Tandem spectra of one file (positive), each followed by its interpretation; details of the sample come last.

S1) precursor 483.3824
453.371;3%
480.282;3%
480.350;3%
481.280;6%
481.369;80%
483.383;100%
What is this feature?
Best ion formula, uncertain: C30H52NaO3+. Eluted at 8.2 min.

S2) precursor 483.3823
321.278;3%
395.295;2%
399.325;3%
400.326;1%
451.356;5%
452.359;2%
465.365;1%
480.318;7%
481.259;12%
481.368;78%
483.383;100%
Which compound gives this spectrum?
Best ion formula, uncertain: C30H52NaO3+. This scan alone may not settle the call. Eluted at 8.1 min.

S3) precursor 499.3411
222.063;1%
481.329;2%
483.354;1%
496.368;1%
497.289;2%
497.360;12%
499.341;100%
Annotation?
Best ion formula, uncertain: C29H48NaO5+. Eluted at 8.1 min.

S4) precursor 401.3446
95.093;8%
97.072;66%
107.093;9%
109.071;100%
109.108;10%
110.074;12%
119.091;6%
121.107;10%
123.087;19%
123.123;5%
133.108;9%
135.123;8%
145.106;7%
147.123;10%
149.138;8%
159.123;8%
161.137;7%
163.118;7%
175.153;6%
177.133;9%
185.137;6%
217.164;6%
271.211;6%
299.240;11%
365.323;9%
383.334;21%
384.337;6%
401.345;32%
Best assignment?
Likely formula C27H44O2 ([M+H]+, ion C27H45O2+). Much of the strong signal is not assigned to this ion. Eluted at 8.2 min.

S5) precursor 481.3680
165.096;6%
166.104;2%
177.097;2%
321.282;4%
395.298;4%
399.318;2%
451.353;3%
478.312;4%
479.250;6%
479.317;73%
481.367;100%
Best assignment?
Best ion formula, uncertain: C30H50NaO3+. This ion alone may not settle the call. Eluted at 8.1 min.

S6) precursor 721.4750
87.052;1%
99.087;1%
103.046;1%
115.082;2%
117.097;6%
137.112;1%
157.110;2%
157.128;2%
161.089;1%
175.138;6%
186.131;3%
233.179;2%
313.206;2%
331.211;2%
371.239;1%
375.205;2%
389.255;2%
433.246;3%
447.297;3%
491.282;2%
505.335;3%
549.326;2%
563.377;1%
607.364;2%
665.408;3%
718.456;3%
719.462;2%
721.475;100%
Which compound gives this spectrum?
Mass differences fit C4H8 to 665.408. Formula: undetermined. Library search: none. Eluted at 8.5 min.

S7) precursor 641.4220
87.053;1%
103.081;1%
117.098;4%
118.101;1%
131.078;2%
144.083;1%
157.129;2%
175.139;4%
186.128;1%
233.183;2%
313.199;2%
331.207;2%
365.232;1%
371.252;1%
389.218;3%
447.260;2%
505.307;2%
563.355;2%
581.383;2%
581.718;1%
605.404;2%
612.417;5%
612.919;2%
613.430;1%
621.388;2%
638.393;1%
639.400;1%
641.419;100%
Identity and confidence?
Mass differences fit CO to 613.430, 2 H2O to 605.404. Formula: undetermined. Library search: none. Eluted at 8.2 min.

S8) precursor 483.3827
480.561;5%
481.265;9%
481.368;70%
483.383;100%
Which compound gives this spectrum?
Best ion formula, uncertain: C30H52NaO3+. Eluted at 8.3 min.

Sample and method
Source: Mus musculus
Mass spectrometer: impact
Study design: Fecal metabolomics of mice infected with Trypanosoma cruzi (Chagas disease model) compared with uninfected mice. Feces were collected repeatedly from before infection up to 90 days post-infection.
Health: Chagas disease (infected)
Method: LC-MS C18 positive ESI, maXis Impact
Time: day 24 post-infection
Extract: 50% methanol
Latitude and longitude as deposited: 32.84 N, 117.26 W
Treatment: Trypanosoma cruzi infection (CL+Luc)
Infection phase: post
Material: feces
Tags: Chagas, fecal, Trypanosoma cruzi
